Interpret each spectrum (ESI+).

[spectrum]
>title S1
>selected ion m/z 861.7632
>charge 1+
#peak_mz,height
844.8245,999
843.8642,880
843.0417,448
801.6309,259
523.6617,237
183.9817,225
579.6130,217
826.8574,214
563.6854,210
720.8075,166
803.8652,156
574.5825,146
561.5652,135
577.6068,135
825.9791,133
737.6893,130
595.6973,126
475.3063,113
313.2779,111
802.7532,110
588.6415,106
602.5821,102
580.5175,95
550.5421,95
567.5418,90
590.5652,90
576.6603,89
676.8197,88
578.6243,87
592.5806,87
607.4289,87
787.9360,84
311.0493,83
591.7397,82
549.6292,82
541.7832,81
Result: Tentative composition C53H101N2O6+. This ion alone may not settle the call. RT 69.7 min.

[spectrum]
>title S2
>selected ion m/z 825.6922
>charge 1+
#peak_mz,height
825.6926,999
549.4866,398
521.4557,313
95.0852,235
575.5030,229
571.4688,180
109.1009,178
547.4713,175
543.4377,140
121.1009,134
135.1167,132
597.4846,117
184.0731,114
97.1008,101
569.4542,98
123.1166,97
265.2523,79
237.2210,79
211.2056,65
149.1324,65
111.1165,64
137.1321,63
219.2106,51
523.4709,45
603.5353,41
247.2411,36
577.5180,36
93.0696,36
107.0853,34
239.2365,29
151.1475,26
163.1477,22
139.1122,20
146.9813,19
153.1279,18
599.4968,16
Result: Peaks explained: 575.5030 C37H67O4+, 109.1009 C8H13+, 95.0852 C7H11+. Ion C51H94NaO6+, likely [M+Na]+ of C51H94O6; structure open. Class: Glycerolipids. RT 69.8 min.

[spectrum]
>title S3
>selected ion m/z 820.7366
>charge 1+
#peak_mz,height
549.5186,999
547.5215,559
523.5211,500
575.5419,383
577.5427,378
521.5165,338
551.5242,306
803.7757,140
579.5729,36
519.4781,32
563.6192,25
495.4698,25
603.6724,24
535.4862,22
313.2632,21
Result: Composition C51H98NO6+; not identified further. This scan alone may not settle the call. RT 70.0 min.

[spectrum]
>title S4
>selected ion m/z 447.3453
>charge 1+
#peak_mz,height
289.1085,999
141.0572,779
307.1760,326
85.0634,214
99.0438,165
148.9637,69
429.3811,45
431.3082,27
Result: Tentative composition C28H47O4+. This scan alone may not settle the call. Much of the strong signal is not assigned to this ion. RT 70.1 min.

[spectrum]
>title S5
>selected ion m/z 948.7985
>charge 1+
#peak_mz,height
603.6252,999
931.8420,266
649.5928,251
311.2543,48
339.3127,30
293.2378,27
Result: Tentative composition C61H106NO6+. This scan alone may not settle the call. RT 70.2 min.

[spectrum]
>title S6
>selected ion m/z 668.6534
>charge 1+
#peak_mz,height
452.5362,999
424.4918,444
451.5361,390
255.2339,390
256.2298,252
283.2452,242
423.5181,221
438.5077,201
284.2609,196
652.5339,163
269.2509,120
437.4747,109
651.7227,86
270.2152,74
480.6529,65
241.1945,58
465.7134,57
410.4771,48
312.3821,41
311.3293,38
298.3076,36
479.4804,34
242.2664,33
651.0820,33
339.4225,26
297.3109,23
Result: Tentative composition C42H86NO4+. RT 70.2 min.

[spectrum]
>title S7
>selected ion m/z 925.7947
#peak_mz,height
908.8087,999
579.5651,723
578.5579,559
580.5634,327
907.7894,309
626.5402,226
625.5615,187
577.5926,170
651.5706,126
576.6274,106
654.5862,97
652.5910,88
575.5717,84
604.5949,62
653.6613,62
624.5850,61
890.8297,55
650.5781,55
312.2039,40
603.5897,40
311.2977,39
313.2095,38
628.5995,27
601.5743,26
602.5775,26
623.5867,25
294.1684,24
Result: Tentative composition C58H105N2O6+. This ion alone may not settle the call. RT 70.3 min.

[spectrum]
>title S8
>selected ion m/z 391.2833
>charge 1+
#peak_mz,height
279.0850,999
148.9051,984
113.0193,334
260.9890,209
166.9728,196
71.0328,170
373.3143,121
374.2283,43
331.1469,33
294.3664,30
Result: Tentative composition C24H39O4+. This scan alone may not settle the call. Much of the strong signal is not assigned to this ion. RT 70.3 min.

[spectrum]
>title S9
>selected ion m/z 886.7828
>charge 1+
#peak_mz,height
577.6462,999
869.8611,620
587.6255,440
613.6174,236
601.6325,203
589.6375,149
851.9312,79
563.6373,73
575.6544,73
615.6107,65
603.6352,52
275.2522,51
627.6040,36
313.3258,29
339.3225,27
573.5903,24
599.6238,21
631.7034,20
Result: Tentative composition C56H104NO6+. RT 70.4 min.

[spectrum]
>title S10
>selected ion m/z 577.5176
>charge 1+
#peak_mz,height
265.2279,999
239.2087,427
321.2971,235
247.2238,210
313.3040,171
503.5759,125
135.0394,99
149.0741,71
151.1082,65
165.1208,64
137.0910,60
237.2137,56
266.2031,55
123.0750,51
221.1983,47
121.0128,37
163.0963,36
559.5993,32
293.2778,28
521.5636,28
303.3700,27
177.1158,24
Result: Composition C37H69O4+; not identified further. This scan alone may not settle the call. RT 70.4 min.

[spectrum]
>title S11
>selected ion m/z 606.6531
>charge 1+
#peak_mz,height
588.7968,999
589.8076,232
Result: Likely inorganic or metal-containing ion. This scan alone may not settle the call. RT 70.4 min.

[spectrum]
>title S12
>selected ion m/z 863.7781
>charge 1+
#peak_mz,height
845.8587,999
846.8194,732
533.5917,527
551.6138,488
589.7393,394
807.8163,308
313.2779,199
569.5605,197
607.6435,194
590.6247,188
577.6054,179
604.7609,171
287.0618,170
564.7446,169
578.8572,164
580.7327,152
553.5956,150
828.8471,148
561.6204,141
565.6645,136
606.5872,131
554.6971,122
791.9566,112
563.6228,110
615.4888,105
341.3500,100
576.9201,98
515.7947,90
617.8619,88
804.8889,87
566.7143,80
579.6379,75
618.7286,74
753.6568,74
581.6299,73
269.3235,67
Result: Tentative composition C53H103N2O6+. This ion alone may not settle the call. RT 70.5 min.

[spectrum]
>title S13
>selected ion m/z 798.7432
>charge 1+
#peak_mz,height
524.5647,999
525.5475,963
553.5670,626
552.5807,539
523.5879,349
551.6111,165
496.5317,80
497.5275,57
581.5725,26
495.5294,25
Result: Tentative composition C49H98NO6+. What was isolated is the M+2 isotope of that ion. RT 70.5 min.

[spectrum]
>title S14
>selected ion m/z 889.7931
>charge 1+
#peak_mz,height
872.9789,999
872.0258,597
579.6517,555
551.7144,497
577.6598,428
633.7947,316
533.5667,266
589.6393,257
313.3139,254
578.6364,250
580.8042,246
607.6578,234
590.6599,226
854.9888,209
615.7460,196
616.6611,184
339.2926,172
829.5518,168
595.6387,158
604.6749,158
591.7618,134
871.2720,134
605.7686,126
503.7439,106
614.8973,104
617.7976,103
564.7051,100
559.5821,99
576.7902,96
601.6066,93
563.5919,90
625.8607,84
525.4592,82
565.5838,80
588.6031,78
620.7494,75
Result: Tentative composition C55H105N2O6+. This ion alone may not settle the call. RT 70.5 min.

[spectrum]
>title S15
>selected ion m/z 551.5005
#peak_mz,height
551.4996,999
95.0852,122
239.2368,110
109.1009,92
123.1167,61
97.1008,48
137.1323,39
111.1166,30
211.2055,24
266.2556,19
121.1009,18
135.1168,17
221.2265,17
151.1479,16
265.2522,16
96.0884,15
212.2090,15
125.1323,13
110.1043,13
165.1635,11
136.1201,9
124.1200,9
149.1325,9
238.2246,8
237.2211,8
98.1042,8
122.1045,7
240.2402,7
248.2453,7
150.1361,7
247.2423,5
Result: Tentative composition C35H67O4+. This scan alone may not settle the call. RT 70.5 min.

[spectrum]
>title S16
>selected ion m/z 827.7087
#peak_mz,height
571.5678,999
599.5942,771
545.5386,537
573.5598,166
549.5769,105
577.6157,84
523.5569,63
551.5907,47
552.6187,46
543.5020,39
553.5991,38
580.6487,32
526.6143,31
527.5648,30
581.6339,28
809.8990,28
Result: Ion C51H96NaO6+, likely [M+Na]+ of C51H96O6; structure open. Class: Glycerolipids. This scan alone may not settle the call. RT 70.5 min.

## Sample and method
Source: Homo sapiens
Mass spectrometer: LTQ Orbitrap Velos
Time: 18 hours
Material: Calu-3 2B4 cells
Method: lipidomics, positive mode
Treatment: mock infection
Data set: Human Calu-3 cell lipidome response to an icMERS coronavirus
